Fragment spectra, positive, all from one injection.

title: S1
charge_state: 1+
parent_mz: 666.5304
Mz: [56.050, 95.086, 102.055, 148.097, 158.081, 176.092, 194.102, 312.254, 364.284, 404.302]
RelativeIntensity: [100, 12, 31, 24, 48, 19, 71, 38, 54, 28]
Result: Best ion formula, uncertain: C39H72NO7+. Eluted at 642 s.
Fragment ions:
  95.086 = C7H11+
  158.081 = C7H12NO3+
  176.092 = C7H14NO4+
  194.102 = C7H16NO5+
  312.254 = C18H34NO3+
  404.302 = C21H42NO6+

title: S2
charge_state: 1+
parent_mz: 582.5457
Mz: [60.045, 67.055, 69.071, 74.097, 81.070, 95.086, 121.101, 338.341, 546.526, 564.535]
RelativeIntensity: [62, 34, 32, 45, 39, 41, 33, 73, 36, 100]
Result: A weak lead: Cer 36:0;O4, C36H73NO5, [M+H-H2O]+. Eluted at 667 s.
Fragment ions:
  60.045 = C2H6NO+
  67.055 = C5H7+
  69.071 = C5H9+
  74.097 = C4H12N+
  81.070 = C6H9+
  95.086 = C7H11+
  121.101 = C9H13+
  546.526 = C36H68NO2+ (loss of 2 H2O)
  564.535 = C36H70NO3+ (loss of H2O)

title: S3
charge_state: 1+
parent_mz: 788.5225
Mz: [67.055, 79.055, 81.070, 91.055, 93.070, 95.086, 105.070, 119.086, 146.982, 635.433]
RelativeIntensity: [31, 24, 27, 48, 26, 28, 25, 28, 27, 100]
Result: Best ion formula, uncertain: C45H75NO8P+. Likely class: Glycerophospholipids. Eluted at 812 s.
Fragment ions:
  67.055 = C5H7+
  79.055 = C6H7+
  81.070 = C6H9+
  91.055 = C7H7+
  93.070 = C7H9+
  95.086 = C7H11+
  105.070 = C8H9+
  119.086 = C9H11+

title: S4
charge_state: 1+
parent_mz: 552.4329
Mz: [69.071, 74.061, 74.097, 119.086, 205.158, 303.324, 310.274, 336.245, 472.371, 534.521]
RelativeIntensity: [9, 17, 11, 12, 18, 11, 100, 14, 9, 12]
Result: Small ions: 119.086 C9H11+, 74.097 C4H12N+. Eluted at 808 s.

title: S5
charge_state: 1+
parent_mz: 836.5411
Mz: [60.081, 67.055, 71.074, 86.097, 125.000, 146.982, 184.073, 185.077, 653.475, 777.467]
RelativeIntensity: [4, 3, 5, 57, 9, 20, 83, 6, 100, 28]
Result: Best ion formula, uncertain: C44H80NNaO10P+. Likely class: Glycerophospholipids. Eluted at 637 s.
Fragment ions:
  86.097 = C5H12N+
  146.982 = C2H5NaO4P+

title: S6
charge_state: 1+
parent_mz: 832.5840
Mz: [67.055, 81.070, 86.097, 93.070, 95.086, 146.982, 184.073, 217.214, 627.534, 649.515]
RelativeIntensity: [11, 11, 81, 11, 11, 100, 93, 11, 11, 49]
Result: Best ion formula, uncertain: C46H84NNaO8P+. Likely class: Glycerophospholipids. Eluted at 636 s.
Fragment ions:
  67.055 = C5H7+
  81.070 = C6H9+
  86.097 = C5H12N+
  93.070 = C7H9+
  95.086 = C7H11+
  146.982 = C2H5NaO4P+
  627.534 = C39H72NaO4+

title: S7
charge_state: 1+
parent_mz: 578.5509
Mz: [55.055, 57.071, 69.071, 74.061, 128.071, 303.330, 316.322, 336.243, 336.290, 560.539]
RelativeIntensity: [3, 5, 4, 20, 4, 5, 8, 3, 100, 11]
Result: Best ion formula, uncertain: C37H72NO3+. Eluted at 825 s.

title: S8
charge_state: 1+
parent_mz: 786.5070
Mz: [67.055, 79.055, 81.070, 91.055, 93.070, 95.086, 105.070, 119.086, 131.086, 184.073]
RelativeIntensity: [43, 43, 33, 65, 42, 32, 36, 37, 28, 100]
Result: The ion is C45H73NO8P+. Likely class: Glycerophospholipids. This scan alone may not settle the call. Eluted at 643 s.
Fragment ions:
  67.055 = C5H7+
  79.055 = C6H7+
  81.070 = C6H9+
  91.055 = C7H7+
  93.070 = C7H9+
  95.086 = C7H11+
  105.070 = C8H9+
  119.086 = C9H11+
  131.086 = C10H11+
  184.073 = C5H15NO4P+

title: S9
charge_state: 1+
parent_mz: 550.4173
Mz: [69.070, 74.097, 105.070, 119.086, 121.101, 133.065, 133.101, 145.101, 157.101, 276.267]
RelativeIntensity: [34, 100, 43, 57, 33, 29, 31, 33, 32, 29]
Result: Small ions: 157.101 C12H13+, 121.101 C9H13+, 119.086 C9H11+, 105.070 C8H9+, 74.097 C4H12N+, 69.070 C5H9+. Eluted at 664 s.

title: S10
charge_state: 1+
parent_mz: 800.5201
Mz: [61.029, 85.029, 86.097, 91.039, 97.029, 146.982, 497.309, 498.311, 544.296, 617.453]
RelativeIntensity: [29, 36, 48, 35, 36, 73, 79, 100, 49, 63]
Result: Best ion formula, uncertain: C44H76NNaO8P+. This scan alone may not settle the call. Eluted at 739 s.
Fragment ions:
  61.029 = C2H5O2+
  85.029 = C4H5O2+
  86.097 = C5H12N+
  91.039 = C3H7O3+
  97.029 = C5H5O2+
  146.982 = C2H5NaO4P+
  498.311 = C28H46NNaO3P+
  617.453 = C32H67NaO7P+

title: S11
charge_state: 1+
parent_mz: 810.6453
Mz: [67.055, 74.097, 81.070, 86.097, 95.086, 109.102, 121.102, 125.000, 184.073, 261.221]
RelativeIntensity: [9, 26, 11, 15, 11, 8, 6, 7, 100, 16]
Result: Small ions: 121.102 C9H13+, 109.102 C8H13+, 95.086 C7H11+, 86.097 C5H12N+, 81.070 C6H9+, 74.097 C4H12N+, 67.055 C5H7+. Eluted at 664 s.

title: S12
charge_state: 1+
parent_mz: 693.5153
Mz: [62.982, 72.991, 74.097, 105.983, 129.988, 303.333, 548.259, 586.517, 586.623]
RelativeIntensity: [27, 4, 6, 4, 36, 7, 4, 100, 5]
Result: Reads as inorganic or metal-containing ion. Eluted at 734 s.

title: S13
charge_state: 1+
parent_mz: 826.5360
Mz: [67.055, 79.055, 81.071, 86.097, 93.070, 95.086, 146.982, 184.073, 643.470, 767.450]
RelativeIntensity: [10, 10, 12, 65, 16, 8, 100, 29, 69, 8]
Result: Ion C46H78NNaO8P+, likely [M+Na]+ of C46H78NO8P; structure open. Likely class: Glycerophospholipids. Eluted at 725 s.
Fragment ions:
  67.055 = C5H7+
  79.055 = C6H7+
  81.071 = C6H9+
  86.097 = C5H12N+
  93.070 = C7H9+
  95.086 = C7H11+
  146.982 = C2H5NaO4P+

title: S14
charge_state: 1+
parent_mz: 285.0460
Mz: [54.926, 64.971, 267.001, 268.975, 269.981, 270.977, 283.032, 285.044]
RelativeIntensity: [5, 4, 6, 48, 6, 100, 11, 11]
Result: Reads as inorganic or metal-containing ion. Eluted at 859 s.

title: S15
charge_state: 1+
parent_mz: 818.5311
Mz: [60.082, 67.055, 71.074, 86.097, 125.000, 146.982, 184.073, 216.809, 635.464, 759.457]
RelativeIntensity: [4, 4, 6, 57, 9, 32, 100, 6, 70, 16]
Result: Best ion formula, uncertain: C44H78NNaO9P+. Another ion of the same compound would help confirm this. Eluted at 634 s.
Fragment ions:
  60.082 = C3H10N+
  67.055 = C5H7+
  86.097 = C5H12N+
  146.982 = C2H5NaO4P+
  635.464 = C32H69NaO8P+

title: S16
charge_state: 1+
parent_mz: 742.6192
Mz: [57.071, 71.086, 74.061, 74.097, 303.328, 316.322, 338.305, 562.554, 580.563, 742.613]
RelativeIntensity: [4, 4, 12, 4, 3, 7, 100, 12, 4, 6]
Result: Best ion formula, uncertain: C43H84NO8+. Eluted at 702 s.

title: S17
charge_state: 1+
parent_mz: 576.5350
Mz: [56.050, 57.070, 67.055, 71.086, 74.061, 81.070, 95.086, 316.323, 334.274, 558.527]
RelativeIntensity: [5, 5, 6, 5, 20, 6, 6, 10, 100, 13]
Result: Best ion formula, uncertain: C37H70NO3+. Eluted at 713 s.

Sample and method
Source given for the study: environmental samples
Instrument: Q Exactive HF
Preparation in this study: Seawater extracted on PPL solid phase cartridges; algal tissue extracts; LC-MS/MS on Q Exactive HF.
Study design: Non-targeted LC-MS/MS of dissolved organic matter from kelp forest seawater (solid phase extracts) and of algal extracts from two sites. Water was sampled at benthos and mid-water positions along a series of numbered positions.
Run details: setting: kelp forest site 2; material: algal tissue extract
Study: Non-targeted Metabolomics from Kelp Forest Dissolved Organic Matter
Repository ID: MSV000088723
